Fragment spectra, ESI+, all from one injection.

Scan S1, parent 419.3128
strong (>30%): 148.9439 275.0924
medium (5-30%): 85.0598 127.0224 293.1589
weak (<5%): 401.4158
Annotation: Best ion formula, uncertain: C26H43O4+. This scan alone may not settle the call. Some main peaks are unassigned, so the spectrum may be mixed. It comes off at 42.1 min.

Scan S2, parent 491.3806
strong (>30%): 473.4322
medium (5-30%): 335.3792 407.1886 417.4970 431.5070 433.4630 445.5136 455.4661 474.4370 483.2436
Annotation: Best ion formula, uncertain: C29H51N2O4+. This scan alone may not settle the call. Some main peaks are unassigned, so the spectrum may be mixed. It comes off at 42.0 min.

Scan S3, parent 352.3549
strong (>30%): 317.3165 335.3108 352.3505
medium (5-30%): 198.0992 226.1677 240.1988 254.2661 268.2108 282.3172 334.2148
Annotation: Ion formula C23H46NO+; adduct and structure open. This scan alone may not settle the call. Some main peaks are unassigned, so the spectrum may be mixed. It comes off at 42.2 min.

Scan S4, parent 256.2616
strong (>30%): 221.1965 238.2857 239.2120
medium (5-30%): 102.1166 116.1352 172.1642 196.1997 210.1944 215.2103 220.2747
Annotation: Best ion formula, uncertain: C16H34NO+. Some main peaks are unassigned, so the spectrum may be mixed. It comes off at 42.4 min.

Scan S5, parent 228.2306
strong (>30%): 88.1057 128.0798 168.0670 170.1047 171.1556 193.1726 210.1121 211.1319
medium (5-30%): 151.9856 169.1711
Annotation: Best ion formula, uncertain: C14H30NO+. Some main peaks are unassigned, so the spectrum may be mixed. It comes off at 41.8 min.

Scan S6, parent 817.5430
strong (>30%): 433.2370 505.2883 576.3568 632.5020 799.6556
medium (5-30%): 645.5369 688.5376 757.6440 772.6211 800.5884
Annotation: Tentatively the lipid PC 38:9 (C46H74NO8P, [M+NH4]+). This scan alone may not settle the call. It comes off at 42.6 min.
Fragment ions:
  576.3568 = C33H53O6P+•
  632.5020 = C42H66NO3+
  688.5376 = C42H75NO4P+

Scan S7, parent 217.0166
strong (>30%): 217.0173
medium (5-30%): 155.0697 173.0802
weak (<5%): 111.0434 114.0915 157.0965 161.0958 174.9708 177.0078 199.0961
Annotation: Losses from the precursor: C3H6 to 174.9708. Low-mass fragments fit 111.0434 C6H7O2+. Formula: undetermined. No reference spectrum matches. It comes off at 42.7 min.

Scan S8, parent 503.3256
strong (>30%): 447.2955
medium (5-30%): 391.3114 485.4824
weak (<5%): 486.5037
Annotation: Ion formula C30H48O4P+; adduct and structure open. This scan alone may not settle the call. Some main peaks are unassigned, so the spectrum may be mixed. It comes off at 41.9 min.

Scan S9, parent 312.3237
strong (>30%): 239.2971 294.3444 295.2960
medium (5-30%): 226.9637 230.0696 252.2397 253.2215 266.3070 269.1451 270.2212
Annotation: Best ion formula, uncertain: C20H42NO+. It comes off at 42.2 min.

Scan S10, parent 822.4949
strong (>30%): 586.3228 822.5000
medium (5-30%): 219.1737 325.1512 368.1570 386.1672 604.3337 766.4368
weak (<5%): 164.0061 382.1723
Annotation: Likely formula C48H69N3O7 ([M+Na]+, ion C48H69N3NaO7+). It comes off at 42.7 min.
Candidates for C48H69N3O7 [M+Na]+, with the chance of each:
  0.07 CC(C)(C)c1cc(Cn2c(=O)n(Cc3cc(C(C)(C)C)c(O)c(C(C)(C)C)c3)c(=O)n(Cc3cc(C(C)(C)C)c(O)c(C(C)(C)CO)c3)c2=O)cc(C(C)(C)C)c1O (in silico)
  0.04 CC(C)(C)c1cc(Cn2c(=O)n(Cc3cc(C(C)(C)C)c(O)c(C(C)(C)C)c3)c(=O)n(C(O)c3cc(C(C)(C)C)c(O)c(C(C)(C)C)c3)c2=O)cc(C(C)(C)C)c1O (in silico)
  0.04 CC(C)(C)c1cc(Cn2c(=O)n(Cc3cc(C(C)(C)C)c(O)c(C(C)(C)C)c3)c(=O)n(Cc3cc(C(C)(C)C)c(O)c(C(C)(C)C)c3O)c2=O)cc(C(C)(C)C)c1O (in silico)
  0.85 other
Fragment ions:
  164.0061 = C4H3N3NaO3+
  219.1737 = C15H23O+
  325.1512 = C17H22N2NaO3+
  368.1570 = C18H23N3NaO4+
  382.1723 = C19H25N3NaO4+
  386.1672 = C18H25N3NaO5+
  586.3228 = C33H45N3NaO5+
  766.4368 = C44H61N3NaO7+ loss of C4H8
  822.5000 = C48H69N3NaO7+ (precursor)

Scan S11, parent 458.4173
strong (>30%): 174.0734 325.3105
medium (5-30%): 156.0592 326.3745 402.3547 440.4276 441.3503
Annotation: Ion formula C27H56NO4+; adduct and structure open. This scan alone may not settle the call. It comes off at 41.9 min.

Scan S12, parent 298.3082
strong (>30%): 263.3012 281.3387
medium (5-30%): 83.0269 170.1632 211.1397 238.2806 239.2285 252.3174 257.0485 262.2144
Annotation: Best ion formula, uncertain: C19H40NO+. It comes off at 42.5 min.

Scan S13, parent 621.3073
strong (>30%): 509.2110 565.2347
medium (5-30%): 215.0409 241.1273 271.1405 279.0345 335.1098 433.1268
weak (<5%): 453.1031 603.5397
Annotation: Ion formula C33H51O7P2+; adduct and structure open. This scan alone may not settle the call. Some main peaks are unassigned, so the spectrum may be mixed. It comes off at 42.3 min.

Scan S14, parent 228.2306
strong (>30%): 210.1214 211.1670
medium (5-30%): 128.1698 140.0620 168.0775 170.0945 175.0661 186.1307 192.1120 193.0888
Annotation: Best ion formula, uncertain: C14H30NO+. This scan alone may not settle the call. Some main peaks are unassigned, so the spectrum may be mixed. It comes off at 42.8 min.

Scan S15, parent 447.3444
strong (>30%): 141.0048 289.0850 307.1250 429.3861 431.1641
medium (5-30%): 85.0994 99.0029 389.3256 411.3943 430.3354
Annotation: Best ion formula, uncertain: C28H47O4+. This scan alone may not settle the call. Some main peaks are unassigned, so the spectrum may be mixed. It comes off at 42.7 min.

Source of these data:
Organism: Homo sapiens
MS platform: LTQ Orbitrap Velos
Preparation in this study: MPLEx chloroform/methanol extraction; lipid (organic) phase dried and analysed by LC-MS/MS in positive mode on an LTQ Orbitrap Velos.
Time: 18 hours
Method: lipidomics, positive mode
Treatment: MERS-CoV expressing RFP infection
Material: Calu-3 2B4 cells
Project: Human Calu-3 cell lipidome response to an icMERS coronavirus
